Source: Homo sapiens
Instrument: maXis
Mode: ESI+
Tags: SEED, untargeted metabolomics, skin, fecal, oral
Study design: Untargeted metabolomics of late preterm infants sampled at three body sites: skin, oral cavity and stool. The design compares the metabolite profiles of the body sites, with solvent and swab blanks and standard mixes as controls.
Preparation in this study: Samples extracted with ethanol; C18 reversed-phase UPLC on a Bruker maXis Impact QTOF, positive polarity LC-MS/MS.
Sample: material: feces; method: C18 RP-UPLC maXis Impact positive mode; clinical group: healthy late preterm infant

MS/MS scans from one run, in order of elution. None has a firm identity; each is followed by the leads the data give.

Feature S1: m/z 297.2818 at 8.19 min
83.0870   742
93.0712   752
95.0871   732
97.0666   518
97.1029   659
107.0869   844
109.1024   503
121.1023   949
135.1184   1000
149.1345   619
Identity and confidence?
Tentatively the lipid FA 18:1 methyl ester (C19H36O2, [M+H]+). This scan alone may not settle the call.
Peak formulas, by exact mass: m/z 83.0870 C6H11+ | m/z 93.0712 C7H9+ | m/z 95.0871 C7H11+ | m/z 97.0666 C6H9O+ | m/z 97.1029 C7H13+ | m/z 107.0869 C8H11+ | m/z 109.1024 C8H13+ | m/z 121.1023 C9H13+ | m/z 135.1184 C10H15+ | m/z 149.1345 C11H17+

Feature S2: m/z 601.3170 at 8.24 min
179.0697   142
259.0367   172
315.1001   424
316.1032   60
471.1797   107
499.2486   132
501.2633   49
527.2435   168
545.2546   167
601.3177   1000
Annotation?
C28H51NaO10P+; most likely C28H51O10P as [M+Na]+. No structure assigned. This scan alone may not settle the call.
Peak formulas, by exact mass: m/z 471.1797 C20H33NaO9P+ | m/z 527.2435 C24H41NaO9P+ | m/z 545.2546 C24H43NaO10P+ | m/z 601.3177 precursor

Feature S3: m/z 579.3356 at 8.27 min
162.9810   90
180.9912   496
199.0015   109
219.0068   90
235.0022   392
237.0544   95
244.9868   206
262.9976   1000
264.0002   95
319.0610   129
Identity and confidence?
Tentative composition C28H52O10P+. This scan alone may not settle the call.
Peak formulas, by exact mass: m/z 162.9810 C4H4O5P+ | m/z 180.9912 C4H6O6P+ | m/z 244.9868 C8H6O7P+
Candidates for C28H51O10P [M+H]+, with the chance of each: 11% CCCCOC(=O)CC(C(=O)OCCCC)P(=O)(OCCCC)C(CC(=O)OCCCC)C(=O)OCCCC (in silico) | 89% something else

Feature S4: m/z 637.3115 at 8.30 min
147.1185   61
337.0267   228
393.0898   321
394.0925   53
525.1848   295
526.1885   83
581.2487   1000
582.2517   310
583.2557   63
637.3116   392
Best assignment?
Neutral losses: C4H8 to 581.2487. Tentative formulas, best first: C29H49O15+ 0.23.

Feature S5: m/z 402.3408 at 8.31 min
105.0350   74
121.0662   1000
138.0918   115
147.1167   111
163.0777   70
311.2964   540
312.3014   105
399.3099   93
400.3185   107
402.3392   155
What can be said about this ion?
Tentative composition C26H44NO2+. This scan alone may not settle the call.
Peak formulas, by exact mass: m/z 105.0350 C7H5O+ | m/z 121.0662 C8H9O+ | m/z 138.0918 C8H12NO+ | m/z 147.1167 C11H15+ | m/z 163.0777 C10H11O2+ | m/z 311.2964 C20H39O2+ | m/z 402.3392 precursor

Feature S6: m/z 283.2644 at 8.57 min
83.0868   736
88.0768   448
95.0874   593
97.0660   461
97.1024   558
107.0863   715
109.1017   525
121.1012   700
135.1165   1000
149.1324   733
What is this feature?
C18H35O2+; most likely C18H34O2 as [M+H]+. No structure assigned.
Peak formulas, by exact mass: m/z 83.0868 C6H11+ | m/z 95.0874 C7H11+ | m/z 97.0660 C6H9O+ | m/z 97.1024 C7H13+ | m/z 107.0863 C8H11+ | m/z 109.1017 C8H13+ | m/z 121.1012 C9H13+ | m/z 135.1165 C10H15+ | m/z 149.1324 C11H17+

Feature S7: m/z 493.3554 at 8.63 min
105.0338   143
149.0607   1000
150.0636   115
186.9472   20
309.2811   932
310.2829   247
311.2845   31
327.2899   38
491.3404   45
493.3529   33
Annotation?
C29H49O6+; most likely C29H48O6 as [M+H]+. No structure assigned. This scan alone may not settle the call.
Peak formulas, by exact mass: m/z 105.0338 C7H5O+ | m/z 149.0607 C9H9O2+ | m/z 309.2811 C20H37O2+ | m/z 493.3529 precursor
Candidates for C29H48O6 [M+H]+, with the chance of each: 18% CCCCCCC(O)CCCCCCCCCCC(=O)OCCOCCOC(=O)c1ccccc1 (in silico) | 82% something else

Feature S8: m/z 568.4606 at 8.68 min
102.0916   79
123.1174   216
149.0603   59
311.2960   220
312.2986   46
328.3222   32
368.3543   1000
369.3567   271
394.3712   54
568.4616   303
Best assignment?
C33H62NO6+; most likely C33H61NO6 as [M+H]+. No structure assigned.
Peak formulas, by exact mass: m/z 102.0916 C5H12NO+ | m/z 123.1174 C9H15+ | m/z 149.0603 C9H9O2+ | m/z 311.2960 C20H39O2+ | m/z 368.3543 C23H46NO2+ | m/z 394.3712 C25H48NO2+ | m/z 568.4616 precursor
Candidates for C33H61NO6 [M+H]+, with the chance of each: 22% CCCCCCCCCCCCCCCCCC(=O)OCCN1C(C)(C)CC(OC(=O)CCC(=O)O)CC1(C)C (in silico) | 78% something else
